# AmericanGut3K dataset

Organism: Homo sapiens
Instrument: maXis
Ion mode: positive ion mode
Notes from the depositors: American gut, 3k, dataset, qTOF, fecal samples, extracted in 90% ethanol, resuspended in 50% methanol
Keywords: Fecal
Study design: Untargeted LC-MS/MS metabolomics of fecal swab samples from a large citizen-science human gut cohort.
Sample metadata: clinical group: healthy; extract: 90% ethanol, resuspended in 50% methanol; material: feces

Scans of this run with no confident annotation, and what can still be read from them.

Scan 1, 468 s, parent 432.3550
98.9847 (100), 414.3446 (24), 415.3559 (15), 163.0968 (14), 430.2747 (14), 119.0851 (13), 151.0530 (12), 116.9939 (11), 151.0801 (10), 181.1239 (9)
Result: Best ion formula, uncertain: C26H46N3O2+. A better scan would help confirm this. Some main peaks are unassigned, so the spectrum may be mixed.

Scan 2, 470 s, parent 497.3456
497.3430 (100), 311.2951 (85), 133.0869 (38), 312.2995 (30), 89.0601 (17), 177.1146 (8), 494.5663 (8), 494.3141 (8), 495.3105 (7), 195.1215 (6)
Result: Best ion formula, uncertain: C28H49O7+. A better scan would help confirm this.
Annotated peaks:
497.3430: precursor
311.2951: C20H39O2+
195.1215: C8H19O5+

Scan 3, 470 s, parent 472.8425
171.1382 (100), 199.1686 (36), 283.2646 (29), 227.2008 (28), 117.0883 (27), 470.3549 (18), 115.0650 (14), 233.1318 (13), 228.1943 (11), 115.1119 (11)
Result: Low-mass fragments fit 171.1382 C10H19O2+, 115.1119 C7H15O+. Formula: undetermined. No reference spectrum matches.

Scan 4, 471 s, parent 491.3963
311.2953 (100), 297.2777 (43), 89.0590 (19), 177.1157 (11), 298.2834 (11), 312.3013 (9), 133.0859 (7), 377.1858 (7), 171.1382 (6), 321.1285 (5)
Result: Ion C27H55O7+, likely [M+H]+ of C27H54O7; structure open. A better scan would help confirm this.
Chance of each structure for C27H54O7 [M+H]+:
CCCCCCCCCCCCCCCCC(=O)OCCOCCOCCOCCOCCO (in silico), p=0.15
other, p=0.85
Annotated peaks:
311.2953: C20H39O2+
297.2777: C19H37O2+
171.1382: C10H19O2+

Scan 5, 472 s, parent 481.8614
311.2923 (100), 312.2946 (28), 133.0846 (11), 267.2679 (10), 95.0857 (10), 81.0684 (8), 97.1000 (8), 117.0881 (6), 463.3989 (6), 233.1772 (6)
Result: Low-mass fragments fit 97.1000 C7H13+, 95.0857 C7H11+. Formula: undetermined. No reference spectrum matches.

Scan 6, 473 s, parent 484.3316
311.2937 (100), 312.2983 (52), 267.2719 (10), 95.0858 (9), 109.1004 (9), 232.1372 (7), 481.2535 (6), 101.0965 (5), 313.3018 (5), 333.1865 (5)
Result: Low-mass fragments fit 109.1004 C8H13+, 101.0965 C6H13O+, 95.0858 C7H11+. Formula: undetermined. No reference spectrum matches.

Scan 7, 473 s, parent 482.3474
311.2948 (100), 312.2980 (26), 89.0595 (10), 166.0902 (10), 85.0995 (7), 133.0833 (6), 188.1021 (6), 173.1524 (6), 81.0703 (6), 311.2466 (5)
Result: Low-mass fragments fit 89.0595 C4H9O2+, 81.0703 C6H9+. Formula: undetermined. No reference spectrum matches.

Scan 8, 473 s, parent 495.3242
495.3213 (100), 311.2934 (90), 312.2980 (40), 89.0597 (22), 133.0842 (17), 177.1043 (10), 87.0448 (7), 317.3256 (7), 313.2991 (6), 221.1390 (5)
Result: Low-mass fragments fit 89.0597 C4H9O2+, 87.0448 C4H7O2+. Formula: undetermined. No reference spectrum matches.

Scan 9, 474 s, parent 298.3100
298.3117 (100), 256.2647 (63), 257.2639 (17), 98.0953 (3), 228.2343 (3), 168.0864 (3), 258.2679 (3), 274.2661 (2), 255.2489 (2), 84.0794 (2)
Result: Ion formula C19H40NO+; adduct and structure open. A better scan would help confirm this.

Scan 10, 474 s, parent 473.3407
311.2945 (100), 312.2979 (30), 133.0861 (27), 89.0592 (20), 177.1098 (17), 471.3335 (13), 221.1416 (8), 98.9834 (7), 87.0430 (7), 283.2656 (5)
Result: Low-mass fragments fit 89.0592 C4H9O2+, 87.0430 C4H7O2+. Formula: undetermined. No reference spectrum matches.

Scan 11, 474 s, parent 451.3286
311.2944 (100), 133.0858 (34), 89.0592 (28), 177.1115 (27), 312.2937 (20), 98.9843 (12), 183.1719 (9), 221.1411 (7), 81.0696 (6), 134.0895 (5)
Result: Low-mass fragments fit 89.0592 C4H9O2+, 81.0696 C6H9+. Formula: undetermined. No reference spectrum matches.

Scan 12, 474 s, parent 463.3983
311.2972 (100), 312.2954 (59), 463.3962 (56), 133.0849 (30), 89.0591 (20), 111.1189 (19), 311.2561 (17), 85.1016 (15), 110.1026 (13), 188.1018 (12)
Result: Ion formula C26H55O6+; adduct and structure open. A better scan would help confirm this. Some main peaks are unassigned, so the spectrum may be mixed.

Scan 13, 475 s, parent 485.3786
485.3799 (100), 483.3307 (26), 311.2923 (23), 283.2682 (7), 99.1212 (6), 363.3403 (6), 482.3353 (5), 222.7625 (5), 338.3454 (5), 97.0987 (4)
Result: Best ion formula, uncertain: C26H54NaO6+. This ion alone may not settle the call.

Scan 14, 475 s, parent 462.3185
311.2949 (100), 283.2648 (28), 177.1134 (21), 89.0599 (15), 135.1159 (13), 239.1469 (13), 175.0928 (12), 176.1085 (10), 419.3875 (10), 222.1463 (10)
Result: Best ion formula, uncertain: C27H44NO5+. A better scan would help confirm this.
Annotated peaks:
311.2949: C20H39O2+
135.1159: C10H15+

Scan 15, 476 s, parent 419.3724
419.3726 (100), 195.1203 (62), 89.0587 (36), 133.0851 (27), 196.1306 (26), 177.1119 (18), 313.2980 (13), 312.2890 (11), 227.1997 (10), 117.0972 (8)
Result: Best ion formula, uncertain: C24H51O5+.

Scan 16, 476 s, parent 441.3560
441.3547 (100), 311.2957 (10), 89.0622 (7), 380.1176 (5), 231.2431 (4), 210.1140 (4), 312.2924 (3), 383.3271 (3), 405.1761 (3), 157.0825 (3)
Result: Best ion formula, uncertain: C26H49O5+. A better scan would help confirm this.

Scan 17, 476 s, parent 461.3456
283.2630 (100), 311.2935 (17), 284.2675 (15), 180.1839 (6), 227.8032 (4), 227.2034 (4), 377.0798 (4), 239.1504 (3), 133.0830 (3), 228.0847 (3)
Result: Best ion formula, uncertain: C25H49O7+. A better scan would help confirm this.
Annotated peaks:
311.2935: C20H39O2+
283.2630: C18H35O2+

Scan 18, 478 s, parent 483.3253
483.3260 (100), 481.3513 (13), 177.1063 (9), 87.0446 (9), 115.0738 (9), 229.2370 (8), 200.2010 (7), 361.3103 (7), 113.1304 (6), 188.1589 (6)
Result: Best ion formula, uncertain: C26H47N2O4S+. This ion alone may not settle the call.

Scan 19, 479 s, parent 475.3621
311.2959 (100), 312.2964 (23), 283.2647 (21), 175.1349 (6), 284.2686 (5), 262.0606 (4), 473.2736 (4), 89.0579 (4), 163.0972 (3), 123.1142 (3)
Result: Best ion formula, uncertain: C26H51O7+. A better scan would help confirm this.

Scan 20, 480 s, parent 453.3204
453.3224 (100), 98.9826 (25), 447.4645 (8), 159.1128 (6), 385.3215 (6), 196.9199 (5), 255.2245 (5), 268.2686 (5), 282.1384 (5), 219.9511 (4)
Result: Best ion formula, uncertain: C26H45O6+. A better scan would help confirm this.

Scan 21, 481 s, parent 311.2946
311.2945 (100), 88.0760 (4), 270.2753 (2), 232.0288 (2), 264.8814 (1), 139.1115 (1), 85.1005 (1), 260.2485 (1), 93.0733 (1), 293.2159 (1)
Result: Best ion formula, uncertain: C20H39O2+.

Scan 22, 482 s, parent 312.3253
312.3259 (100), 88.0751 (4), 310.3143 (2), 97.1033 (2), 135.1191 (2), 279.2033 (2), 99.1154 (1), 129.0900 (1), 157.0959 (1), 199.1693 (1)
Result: Best ion formula, uncertain: C20H42NO+.

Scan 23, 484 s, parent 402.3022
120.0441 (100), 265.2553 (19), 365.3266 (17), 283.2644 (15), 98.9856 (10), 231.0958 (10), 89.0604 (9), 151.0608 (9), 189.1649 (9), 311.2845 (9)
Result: Low-mass fragments fit 89.0604 C4H9O2+. Candidate ion formulas, none certain: C25H40NO3+ 0.20. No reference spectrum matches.

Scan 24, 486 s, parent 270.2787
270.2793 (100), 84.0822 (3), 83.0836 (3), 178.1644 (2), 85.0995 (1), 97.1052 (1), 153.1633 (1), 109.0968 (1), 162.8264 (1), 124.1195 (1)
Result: Ion formula C17H36NO+; adduct and structure open. A better scan would help confirm this.

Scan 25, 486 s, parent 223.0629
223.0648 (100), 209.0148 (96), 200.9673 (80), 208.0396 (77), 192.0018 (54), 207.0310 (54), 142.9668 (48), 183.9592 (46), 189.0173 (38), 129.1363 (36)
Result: Best ion formula, uncertain: C9H19S3+. A better scan would help confirm this. Some main peaks are unassigned, so the spectrum may be mixed.

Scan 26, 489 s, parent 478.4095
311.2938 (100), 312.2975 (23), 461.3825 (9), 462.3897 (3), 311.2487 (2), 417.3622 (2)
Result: Ion formula C26H56NO6+; adduct and structure open. Some main peaks are unassigned, so the spectrum may be mixed.

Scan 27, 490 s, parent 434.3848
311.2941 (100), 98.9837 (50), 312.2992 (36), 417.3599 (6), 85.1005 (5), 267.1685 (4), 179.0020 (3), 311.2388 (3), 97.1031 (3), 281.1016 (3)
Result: Ion formula C24H52NO5+; adduct and structure open. Some main peaks are unassigned, so the spectrum may be mixed.

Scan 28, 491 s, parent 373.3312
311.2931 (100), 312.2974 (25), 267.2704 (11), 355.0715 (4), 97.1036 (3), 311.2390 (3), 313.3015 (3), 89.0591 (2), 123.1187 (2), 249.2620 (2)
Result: Ion C22H45O4+, likely [M+H]+ of C22H44O4; structure open. A better scan would help confirm this.
Chance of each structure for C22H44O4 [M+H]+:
2-(2-hydroxyethoxy)ethyl octadecanoate, CCCCCCCCCCCCCCCCCC(=O)OCCOCCO, p=0.34
2-(2-hydroxyethoxy)ethyl 16-methylheptadecanoate, CC(C)CCCCCCCCCCCCCCC(=O)OCCOCCO, p=0.08
2-(2-hydroxyethoxy)ethyl 2-octyldecanoate, CCCCCCCCC(CCCCCCCC)C(=O)OCCOCCO, p=0.07
other, p=0.51
Annotated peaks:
311.2931: C20H39O2+ loss of C2H6O2

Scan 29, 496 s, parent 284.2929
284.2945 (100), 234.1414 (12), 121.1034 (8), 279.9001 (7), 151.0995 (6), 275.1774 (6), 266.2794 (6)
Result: Ion formula C18H38NO+; adduct and structure open. A better scan would help confirm this.

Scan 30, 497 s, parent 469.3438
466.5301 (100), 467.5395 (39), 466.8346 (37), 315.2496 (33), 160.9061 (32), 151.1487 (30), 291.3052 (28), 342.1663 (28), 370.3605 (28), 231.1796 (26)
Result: Low-mass fragments fit 151.1487 C11H19+. Formula: undetermined. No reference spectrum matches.
